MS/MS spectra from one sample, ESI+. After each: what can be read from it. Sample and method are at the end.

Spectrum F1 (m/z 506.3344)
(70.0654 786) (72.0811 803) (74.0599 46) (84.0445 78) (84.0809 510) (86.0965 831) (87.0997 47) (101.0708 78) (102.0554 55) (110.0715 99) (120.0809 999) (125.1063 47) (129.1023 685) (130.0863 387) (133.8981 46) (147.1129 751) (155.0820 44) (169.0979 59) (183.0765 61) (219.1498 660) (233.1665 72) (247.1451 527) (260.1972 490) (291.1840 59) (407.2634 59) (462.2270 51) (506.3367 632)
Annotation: Tentative composition C26H44N5O5+. Estimated probability 0.61. Retention time: 2.3 min.
Annotated peaks: 506.3367: C26H44N5O5+ precursor | 260.1972: C12H26N3O3+ | 247.1451: C14H19N2O2+ | 219.1498: C13H19N2O+ | 183.0765: C8H11N2O3+ | 169.0979: C8H13N2O2+ | 155.0820: C7H11N2O2+ | 147.1129: C6H15N2O2+ | 130.0863: C6H12NO2+ | 129.1023: C6H13N2O+ | 120.0809: C8H10N+ | 110.0715: C5H8N3+ | 102.0554: C4H8NO2+ | 101.0708: C4H9N2O+ | 86.0965: C5H12N+ | 84.0809: C5H10N+ | 84.0445: C4H6NO+ | 74.0599: C3H8NO+ | 72.0811: C4H10N+ | 70.0654: C4H8N+

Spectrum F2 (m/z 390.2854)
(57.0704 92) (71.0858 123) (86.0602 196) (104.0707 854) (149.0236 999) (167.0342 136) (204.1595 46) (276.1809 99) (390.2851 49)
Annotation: Tentative composition C20H40NO6+. This ion alone may not settle the call. Estimated probability 0.60. Retention time: 3.8 min.
Annotated peaks: 390.2851: C20H40NO6+ precursor | 276.1809: C13H26NO5+ | 204.1595: C10H22NO3+ | 167.0342: C8H7O4+ | 149.0236: C8H5O3+ | 71.0858: C5H11+ | 57.0704: C4H9+

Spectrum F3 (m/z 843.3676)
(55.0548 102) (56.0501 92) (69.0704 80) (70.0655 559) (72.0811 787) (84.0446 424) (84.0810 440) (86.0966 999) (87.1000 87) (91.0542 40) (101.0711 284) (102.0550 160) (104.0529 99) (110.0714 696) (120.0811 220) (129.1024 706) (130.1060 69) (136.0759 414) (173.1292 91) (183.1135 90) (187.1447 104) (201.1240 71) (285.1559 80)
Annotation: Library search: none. Formula: undetermined. Small ions: 136.0759 C8H10NO+, 129.1024 C6H13N2O+, 120.0811 C8H10N+, 110.0714 C5H8N3+, 102.0550 C4H8NO2+, 101.0711 C4H9N2O+, 86.0966 C5H12N+, 84.0810 C5H10N+, 84.0446 C4H6NO+, 72.0811 C4H10N+, 70.0655 C4H8N+, 69.0704 C5H9+, 56.0501 C3H6N+, 55.0548 C4H7+. Possible markers: 136.0759 (tyrosine immonium), 120.0811 (phenylalanine immonium), 110.0714 (histidine immonium). Retention time: 3.9 min.

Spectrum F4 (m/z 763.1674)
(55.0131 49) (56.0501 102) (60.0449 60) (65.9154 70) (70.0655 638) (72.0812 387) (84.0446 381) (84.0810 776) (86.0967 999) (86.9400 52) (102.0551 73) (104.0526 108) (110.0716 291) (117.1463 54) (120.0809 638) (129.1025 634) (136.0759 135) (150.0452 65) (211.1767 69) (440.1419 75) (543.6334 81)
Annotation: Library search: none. Formula: undetermined. Small ions: 136.0759 C8H10NO+, 129.1025 C6H13N2O+, 120.0809 C8H10N+, 102.0551 C4H8NO2+, 86.0967 C5H12N+, 84.0810 C5H10N+, 84.0446 C4H6NO+, 72.0812 C4H10N+, 70.0655 C4H8N+, 60.0449 C2H6NO+, 56.0501 C3H6N+. Possible markers: 120.0809 (phenylalanine immonium), 86.0967 (leucine or isoleucine immonium), 84.0810 (lysine or pipecolate immonium). Retention time: 4.0 min.

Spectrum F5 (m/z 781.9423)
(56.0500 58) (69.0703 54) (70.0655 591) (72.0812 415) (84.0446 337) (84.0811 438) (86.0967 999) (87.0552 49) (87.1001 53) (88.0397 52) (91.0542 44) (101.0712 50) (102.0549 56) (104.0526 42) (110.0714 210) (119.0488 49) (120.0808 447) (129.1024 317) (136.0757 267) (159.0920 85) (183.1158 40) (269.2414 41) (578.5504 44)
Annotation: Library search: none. Formula: undetermined. Small ions: 159.0920 C10H11N2+, 129.1024 C6H13N2O+, 120.0808 C8H10N+, 110.0714 C5H8N3+, 102.0549 C4H8NO2+, 101.0712 C4H9N2O+, 88.0397 C3H6NO2+, 86.0967 C5H12N+, 84.0811 C5H10N+, 84.0446 C4H6NO+, 72.0812 C4H10N+, 70.0655 C4H8N+, 69.0703 C5H9+, 56.0500 C3H6N+. Possible markers: 120.0808 (phenylalanine immonium), 110.0714 (histidine immonium), 86.0967 (leucine or isoleucine immonium). Retention time: 4.3 min.

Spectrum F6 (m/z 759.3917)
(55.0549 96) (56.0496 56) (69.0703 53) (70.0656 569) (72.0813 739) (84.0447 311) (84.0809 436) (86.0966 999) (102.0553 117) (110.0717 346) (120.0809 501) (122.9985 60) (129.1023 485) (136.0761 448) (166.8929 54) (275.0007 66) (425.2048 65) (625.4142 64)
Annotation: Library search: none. Formula: undetermined. Small ions: 136.0761 C8H10NO+, 129.1023 C6H13N2O+, 120.0809 C8H10N+, 102.0553 C4H8NO2+, 86.0966 C5H12N+, 84.0809 C5H10N+, 84.0447 C4H6NO+, 72.0813 C4H10N+, 70.0656 C4H8N+, 69.0703 C5H9+, 56.0496 C3H6N+, 55.0549 C4H7+. Possible markers: 136.0761 (tyrosine immonium), 120.0809 (phenylalanine immonium), 86.0966 (leucine or isoleucine immonium). Retention time: 4.3 min.

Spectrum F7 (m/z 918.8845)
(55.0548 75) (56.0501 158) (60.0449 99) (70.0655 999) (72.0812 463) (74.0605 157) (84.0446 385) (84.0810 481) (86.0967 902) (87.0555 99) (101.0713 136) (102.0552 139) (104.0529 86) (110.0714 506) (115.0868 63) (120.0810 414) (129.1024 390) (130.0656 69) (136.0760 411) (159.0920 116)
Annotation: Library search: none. Formula: undetermined. Small ions: 159.0920 C10H11N2+, 136.0760 C8H10NO+, 130.0656 C9H8N+, 129.1024 C6H13N2O+, 120.0810 C8H10N+, 115.0868 C5H11N2O+, 110.0714 C5H8N3+, 102.0552 C4H8NO2+, 101.0713 C4H9N2O+, 87.0555 C3H7N2O+, 86.0967 C5H12N+, 84.0810 C5H10N+, 84.0446 C4H6NO+, 74.0605 C3H8NO+, 72.0812 C4H10N+, 70.0655 C4H8N+, 60.0449 C2H6NO+, 56.0501 C3H6N+, 55.0548 C4H7+. Possible markers: 136.0760 (tyrosine immonium), 120.0810 (phenylalanine immonium), 110.0714 (histidine immonium). Retention time: 4.5 min.

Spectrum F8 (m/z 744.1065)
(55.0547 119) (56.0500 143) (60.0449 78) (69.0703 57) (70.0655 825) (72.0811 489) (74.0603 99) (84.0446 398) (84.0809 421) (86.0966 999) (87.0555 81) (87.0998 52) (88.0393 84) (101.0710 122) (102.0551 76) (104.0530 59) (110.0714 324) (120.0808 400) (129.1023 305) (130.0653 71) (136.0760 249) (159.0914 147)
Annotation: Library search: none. Formula: undetermined. Small ions: 159.0914 C10H11N2+, 136.0760 C8H10NO+, 130.0653 C9H8N+, 120.0808 C8H10N+, 110.0714 C5H8N3+, 102.0551 C4H8NO2+, 101.0710 C4H9N2O+, 88.0393 C3H6NO2+, 87.0555 C3H7N2O+, 86.0966 C5H12N+, 84.0809 C5H10N+, 84.0446 C4H6NO+, 74.0603 C3H8NO+, 72.0811 C4H10N+, 70.0655 C4H8N+, 69.0703 C5H9+, 60.0449 C2H6NO+, 56.0500 C3H6N+, 55.0547 C4H7+. Possible markers: 136.0760 (tyrosine immonium), 120.0808 (phenylalanine immonium), 110.0714 (histidine immonium). Retention time: 4.7 min.

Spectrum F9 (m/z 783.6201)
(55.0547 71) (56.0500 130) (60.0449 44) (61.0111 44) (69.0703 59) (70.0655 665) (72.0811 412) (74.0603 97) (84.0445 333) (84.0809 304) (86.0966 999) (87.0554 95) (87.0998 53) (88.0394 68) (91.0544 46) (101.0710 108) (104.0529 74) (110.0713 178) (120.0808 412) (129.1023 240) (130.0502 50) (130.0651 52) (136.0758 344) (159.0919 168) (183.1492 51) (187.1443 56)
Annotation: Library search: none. Formula: undetermined. Small ions: 159.0919 C10H11N2+, 136.0758 C8H10NO+, 130.0651 C9H8N+, 130.0502 C5H8NO3+, 120.0808 C8H10N+, 110.0713 C5H8N3+, 101.0710 C4H9N2O+, 88.0394 C3H6NO2+, 87.0554 C3H7N2O+, 86.0966 C5H12N+, 84.0809 C5H10N+, 84.0445 C4H6NO+, 74.0603 C3H8NO+, 72.0811 C4H10N+, 70.0655 C4H8N+, 69.0703 C5H9+, 56.0500 C3H6N+, 55.0547 C4H7+. Possible markers: 159.0919 (tryptophan immonium), 136.0758 (tyrosine immonium), 120.0808 (phenylalanine immonium). Retention time: 4.7 min.

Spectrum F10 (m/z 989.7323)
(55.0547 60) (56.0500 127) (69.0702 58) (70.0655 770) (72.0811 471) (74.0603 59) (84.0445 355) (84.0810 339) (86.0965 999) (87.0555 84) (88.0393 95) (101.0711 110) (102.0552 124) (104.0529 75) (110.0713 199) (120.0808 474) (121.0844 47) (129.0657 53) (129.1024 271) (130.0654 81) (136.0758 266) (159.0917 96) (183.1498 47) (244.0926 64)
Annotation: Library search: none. Formula: undetermined. Small ions: 159.0917 C10H11N2+, 136.0758 C8H10NO+, 130.0654 C9H8N+, 129.1024 C6H13N2O+, 129.0657 C5H9N2O2+, 120.0808 C8H10N+, 110.0713 C5H8N3+, 102.0552 C4H8NO2+, 101.0711 C4H9N2O+, 88.0393 C3H6NO2+, 87.0555 C3H7N2O+, 86.0965 C5H12N+, 84.0810 C5H10N+, 84.0445 C4H6NO+, 74.0603 C3H8NO+, 72.0811 C4H10N+, 70.0655 C4H8N+, 69.0702 C5H9+, 56.0500 C3H6N+, 55.0547 C4H7+. Possible markers: 136.0758 (tyrosine immonium), 120.0808 (phenylalanine immonium), 110.0713 (histidine immonium). Retention time: 4.7 min.

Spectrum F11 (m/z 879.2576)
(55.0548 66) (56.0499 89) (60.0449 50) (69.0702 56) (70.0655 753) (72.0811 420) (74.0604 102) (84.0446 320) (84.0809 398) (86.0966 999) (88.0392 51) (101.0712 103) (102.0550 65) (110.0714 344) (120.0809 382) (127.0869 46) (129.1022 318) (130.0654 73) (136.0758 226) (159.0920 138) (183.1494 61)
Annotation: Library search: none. Formula: undetermined. Small ions: 159.0920 C10H11N2+, 130.0654 C9H8N+, 120.0809 C8H10N+, 110.0714 C5H8N3+, 102.0550 C4H8NO2+, 101.0712 C4H9N2O+, 88.0392 C3H6NO2+, 86.0966 C5H12N+, 84.0809 C5H10N+, 84.0446 C4H6NO+, 74.0604 C3H8NO+, 72.0811 C4H10N+, 70.0655 C4H8N+, 69.0702 C5H9+, 60.0449 C2H6NO+, 56.0499 C3H6N+, 55.0548 C4H7+. Possible markers: 120.0809 (phenylalanine immonium), 110.0714 (histidine immonium), 86.0966 (leucine or isoleucine immonium). Retention time: 4.7 min.

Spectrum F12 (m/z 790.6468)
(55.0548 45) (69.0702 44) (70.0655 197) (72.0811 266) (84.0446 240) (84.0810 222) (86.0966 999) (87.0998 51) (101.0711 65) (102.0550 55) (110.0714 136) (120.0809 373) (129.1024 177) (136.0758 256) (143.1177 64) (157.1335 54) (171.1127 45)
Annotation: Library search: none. Formula: undetermined. Small ions: 136.0758 C8H10NO+, 129.1024 C6H13N2O+, 120.0809 C8H10N+, 110.0714 C5H8N3+, 102.0550 C4H8NO2+, 101.0711 C4H9N2O+, 86.0966 C5H12N+, 84.0810 C5H10N+, 84.0446 C4H6NO+, 72.0811 C4H10N+, 70.0655 C4H8N+. Possible markers: 136.0758 (tyrosine immonium), 120.0809 (phenylalanine immonium), 86.0966 (leucine or isoleucine immonium). Retention time: 5.0 min.

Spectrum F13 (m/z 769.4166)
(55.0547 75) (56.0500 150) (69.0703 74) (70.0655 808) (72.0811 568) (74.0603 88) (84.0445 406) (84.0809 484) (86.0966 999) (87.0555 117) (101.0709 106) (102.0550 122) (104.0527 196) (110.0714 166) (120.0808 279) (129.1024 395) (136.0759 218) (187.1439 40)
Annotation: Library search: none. Formula: undetermined. Small ions: 136.0759 C8H10NO+, 129.1024 C6H13N2O+, 120.0808 C8H10N+, 110.0714 C5H8N3+, 102.0550 C4H8NO2+, 101.0709 C4H9N2O+, 87.0555 C3H7N2O+, 86.0966 C5H12N+, 84.0809 C5H10N+, 84.0445 C4H6NO+, 74.0603 C3H8NO+, 72.0811 C4H10N+, 70.0655 C4H8N+, 69.0703 C5H9+, 56.0500 C3H6N+, 55.0547 C4H7+. Possible markers: 136.0759 (tyrosine immonium), 120.0808 (phenylalanine immonium), 110.0714 (histidine immonium). Retention time: 5.0 min.

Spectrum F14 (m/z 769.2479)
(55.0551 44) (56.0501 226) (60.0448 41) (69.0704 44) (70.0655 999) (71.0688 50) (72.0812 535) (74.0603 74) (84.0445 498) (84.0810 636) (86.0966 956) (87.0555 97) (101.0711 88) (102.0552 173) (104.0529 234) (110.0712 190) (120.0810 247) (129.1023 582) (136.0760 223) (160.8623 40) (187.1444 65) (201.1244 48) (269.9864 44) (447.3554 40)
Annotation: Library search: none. Formula: undetermined. Small ions: 136.0760 C8H10NO+, 120.0810 C8H10N+, 110.0712 C5H8N3+, 102.0552 C4H8NO2+, 101.0711 C4H9N2O+, 87.0555 C3H7N2O+, 86.0966 C5H12N+, 84.0810 C5H10N+, 84.0445 C4H6NO+, 74.0603 C3H8NO+, 72.0812 C4H10N+, 70.0655 C4H8N+, 56.0501 C3H6N+. Possible markers: 136.0760 (tyrosine immonium), 120.0810 (phenylalanine immonium), 110.0712 (histidine immonium). Retention time: 5.4 min.

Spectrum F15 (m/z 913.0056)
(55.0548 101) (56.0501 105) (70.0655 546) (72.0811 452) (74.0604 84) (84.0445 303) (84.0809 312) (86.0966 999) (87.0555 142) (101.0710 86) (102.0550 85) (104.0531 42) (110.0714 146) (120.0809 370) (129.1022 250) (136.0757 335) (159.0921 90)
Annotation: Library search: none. Formula: undetermined. Small ions: 159.0921 C10H11N2+, 120.0809 C8H10N+, 110.0714 C5H8N3+, 102.0550 C4H8NO2+, 101.0710 C4H9N2O+, 87.0555 C3H7N2O+, 86.0966 C5H12N+, 84.0809 C5H10N+, 84.0445 C4H6NO+, 74.0604 C3H8NO+, 72.0811 C4H10N+, 70.0655 C4H8N+, 56.0501 C3H6N+, 55.0548 C4H7+. Possible markers: 120.0809 (phenylalanine immonium), 86.0966 (leucine or isoleucine immonium), 84.0809 (lysine or pipecolate immonium). Retention time: 5.4 min.
